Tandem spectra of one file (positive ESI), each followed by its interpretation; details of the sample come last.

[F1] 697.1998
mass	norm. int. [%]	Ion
389.123	100	C20H21O8+
391.103	52	C19H19O9+
390.125	19
392.107	10
Identity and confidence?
[M+H]+ of C31H36O18; a weak lead is COc1cc(-c2oc3c(OC)c(O)c(OC)c(OC)c3c(=O)c2OC2OC(COC(=O)CC(C)(O)CC(=O)O)C(O)C(O)C2O)ccc1O or something close to it. Estimated probability 0.51. tR 4.7 min.
Possible structures for C31H36O18 [M+H]+ (probability): COc1cc(-c2oc3c(OC)c(O)c(OC)c(OC)c3c(=O)c2OC2OC(COC(=O)CC(C)(O)CC(=O)O)C(O)C(O)C2O)ccc1O: 0.17; something else: 0.83

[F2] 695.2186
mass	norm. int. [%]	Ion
389.123	100	C20H21O8+
390.126	17
177.056	11
383.680	7
391.112	7
384.187	4
374.098	3
163.039	3
145.036	3
356.094	3
What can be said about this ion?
Tentative composition C32H39O17+. Estimated probability 0.58. tR 4.8 min.
Possible structures for C32H38O17 [M+H]+ (probability): COc1ccc(-c2oc3cc(OC)c(OC)c(OC)c3c(=O)c2OC2OC(COC(=O)CC(C)(O)CC(=O)O)C(O)C(O)C2O)cc1OC: 0.07; COc1ccc(-c2oc3c(OC)c(OC)c(OC)c(OC)c3c(=O)c2OC2OC(COC(=O)CC(C)(O)CC(=O)O)C(O)C(O)C2O)cc1: 0.03; something else: 0.90

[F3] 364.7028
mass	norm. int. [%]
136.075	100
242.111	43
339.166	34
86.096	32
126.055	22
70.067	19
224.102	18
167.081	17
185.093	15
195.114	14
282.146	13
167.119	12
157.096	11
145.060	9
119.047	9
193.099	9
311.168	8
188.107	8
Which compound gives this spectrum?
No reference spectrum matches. No confident formula. Small ions: 145.060 C5H9N2O3+, 126.055 C6H8NO2+, 86.096 C5H12N+. Possible markers: 86.096 (leucine or isoleucine immonium). tR 4.8 min.

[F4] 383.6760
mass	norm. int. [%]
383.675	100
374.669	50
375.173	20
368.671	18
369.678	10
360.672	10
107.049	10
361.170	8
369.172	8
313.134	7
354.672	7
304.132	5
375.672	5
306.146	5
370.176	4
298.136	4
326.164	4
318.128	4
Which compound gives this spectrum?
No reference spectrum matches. No confident formula. Small ions: 107.049 C7H7O+. tR 4.8 min.

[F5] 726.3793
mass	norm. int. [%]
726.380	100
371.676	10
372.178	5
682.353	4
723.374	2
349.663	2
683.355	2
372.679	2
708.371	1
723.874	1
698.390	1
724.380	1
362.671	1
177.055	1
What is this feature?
Ion formula C34H53N7NaO9+; adduct and structure open. This ion alone may not settle the call. tR 5.2 min.

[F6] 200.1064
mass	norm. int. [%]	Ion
109.052	100	C6H7NO+•
200.108	25	C13H14NO+ precursor
107.072	16	C7H9N+•
185.083	11	C12H11NO+•
106.062	10
108.043	9
176.980	9
110.056	8
80.050	5
Which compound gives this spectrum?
[M+H]+ of C13H13NO; a weak lead is 3-(4-methylanilino)phenol, Cc1ccc(Nc2cccc(O)c2)cc1 or something close to it. Likely class: Benzene and substituted derivatives. Estimated probability 0.51. tR 5.6 min.

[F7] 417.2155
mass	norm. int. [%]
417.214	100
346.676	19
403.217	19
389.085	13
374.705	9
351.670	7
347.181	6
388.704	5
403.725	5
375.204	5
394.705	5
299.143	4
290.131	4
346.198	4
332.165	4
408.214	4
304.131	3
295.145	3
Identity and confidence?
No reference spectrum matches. No confident formula. Losses from the precursor: C2H2O to 375.204. tR 6.0 min.

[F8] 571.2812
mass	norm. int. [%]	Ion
286.143	100	C17H20NO3+
287.146	23
201.052	18
286.090	5
Best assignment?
Tentatively Piperine, O=C(C=CC=Cc1ccc2c(c1)OCO2)N1CCCCC1 (C17H19NO3, [2M+H]+). This ion alone may not settle the call. Estimated probability 0.56. tR 6.1 min.

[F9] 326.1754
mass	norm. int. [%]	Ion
131.048	100	C9H7O+
165.115	50	C10H15NO+•
98.060	42	C5H8NO+
161.059	29	C10H9O2+
150.092	19
132.051	15
103.055	14	C8H7+
326.174	14	C20H24NO3+ precursor
166.116	7
124.076	7	C7H10NO+
95.049	6	C6H7O+
151.096	6
149.012	6
Best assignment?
Tentatively O=C(C=CC=CCCC=Cc1ccc2c(c1)OCO2)N1CCCC1 (C20H23NO3, [M+H]+). Estimated probability 0.70. tR 6.6 min.
Possible structures for C20H23NO3 [M+H]+ (probability): O=C(C=CC=CCCC=Cc1ccc2c(c1)OCO2)N1CCCC1: 0.70; something else: 0.30

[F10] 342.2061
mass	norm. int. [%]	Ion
135.044	100	C8H7O2+
342.206	35	C21H28NO3+ precursor
112.075	15	C6H10NO+
136.046	10
131.049	10	C9H7O+
138.091	8	C8H12NO+
229.116	8
161.061	8
220.168	8	C14H22NO+
213.089	6
187.072	5
86.094	5
199.116	5
81.072	5
314.216	5
153.115	4
103.057	4
145.061	4
What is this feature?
Ion formula C21H28NO3+; adduct and structure open. Likely class: Benzodioxoles. This scan alone may not settle the call. Estimated probability 0.98. tR 7.2 min.

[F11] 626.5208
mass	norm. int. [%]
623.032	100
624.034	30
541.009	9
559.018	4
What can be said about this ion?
Tentative composition C33H72NO9+. Some main peaks are unassigned, so the spectrum may be mixed. tR 9.3 min.

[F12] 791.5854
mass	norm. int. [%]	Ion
791.585	100	C42H84N2O9P+ precursor
184.073	7	C5H15NO4P+
196.073	5	C6H15NO4P+
146.979	1	C3HNO6+•
621.485	1	C34H70O7P+
782.559	1
745.485	1
220.037	1	C7H11NO5P+
603.540	1
778.544	1
789.609	1
Best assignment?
Tentatively the lipid PC 34:2;O (C42H80NO9P, [M+NH4]+). This scan alone may not settle the call. Estimated probability 0.59. tR 9.6 min.

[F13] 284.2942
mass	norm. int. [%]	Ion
284.295	100	C18H38NO+ precursor
266.282	24	C18H36N+ loss of H2O
201.053	12
228.895	5
135.044	5
70.065	5	C4H8N+
84.080	5	C5H10N+
115.961	5
What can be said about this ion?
Ion C18H38NO+, likely [M+H]+ of C18H37NO; structure open. Estimated probability 0.81. tR 9.8 min.

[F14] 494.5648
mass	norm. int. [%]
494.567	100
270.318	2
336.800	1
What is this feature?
Tentative composition C34H72N+. This scan alone may not settle the call. tR 10.2 min.

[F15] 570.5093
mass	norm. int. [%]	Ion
552.500	100	C34H66NO4+ loss of H2O
280.264	84	C18H34NO+
262.253	68	C18H32N+
553.504	40
298.275	38	C18H36NO2+
534.487	26	C34H64NO3+ loss of 2 H2O
263.254	19
272.259	18	C16H34NO2+
567.400	17
263.240	17
245.227	13	C18H29+
570.509	13	C34H68NO5+ precursor
250.254	11
567.898	11
316.282	11
281.268	11
299.274	10	C22H35+
535.492	8
Identity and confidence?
Ion C34H68NO5+, likely [M+H]+ of C34H67NO5; structure open. Estimated probability 0.98. tR 10.3 min.

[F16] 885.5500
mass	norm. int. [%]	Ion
607.256	100	C35H35N4O6+
608.257	37
547.233	18	C33H31N4O4+
606.248	14	C35H34N4O6+•
609.261	10
885.552	9	C55H73N4O6+ precursor
184.075	8	C12H10NO+
548.235	7
857.554	5	C54H73N4O5+ loss of CO
579.268	4
858.559	4
Which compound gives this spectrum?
Ion C55H73N4O6+, likely [M+H]+ of C55H72N4O6; structure open. Estimated probability 0.89. tR 10.3 min.
Possible structures for C55H72N4O6 [M+H]+ (probability): C=CC1=C(C)C2=NC1=CC1=NC(=C(CC)C1=CO)C=c1[nH]c3c(c1C)C(=O)C(C(=O)OC)C=3C1=NC(=C2)C(C)C1CCC(=O)OCC=C(C)CCCC(C)CCCC(C)CCCC(C)C: 0.30; C=CC1=C(C)C2=NC1=CC1=NC(=CC3=NC4=C(C5=NC(=C2)C(C)C5CCC(=O)OCC=C(C)CCCC(C)CCCC(C)CCCC(C)C)C(O)(C(=O)OC)C(=O)C4=C3C)C(CC)=C1C: 0.07; C=CC1=C2C=C3N=C(C=c4[nH]c5c(c4C)C(=O)C(C(=O)OC)C=5C4=NC(=CC(=N2)C1=CO)C(C)C4CCC(=O)OCC=C(C)CCCC(C)CCCC(C)CCCC(C)C)C(CC)=C3C: 0.04; something else: 0.59

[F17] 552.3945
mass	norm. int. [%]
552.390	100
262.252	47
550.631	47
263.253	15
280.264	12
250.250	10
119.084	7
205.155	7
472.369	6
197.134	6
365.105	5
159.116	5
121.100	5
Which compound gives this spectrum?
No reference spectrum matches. No confident formula. Small ions: 159.116 C12H15+, 121.100 C9H13+. tR 10.6 min.

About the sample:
Source given for the study: food metagenome
Instrument: maXis
Sample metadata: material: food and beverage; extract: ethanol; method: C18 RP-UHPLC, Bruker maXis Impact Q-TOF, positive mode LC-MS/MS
Project: Global Foodomics dataset 3500
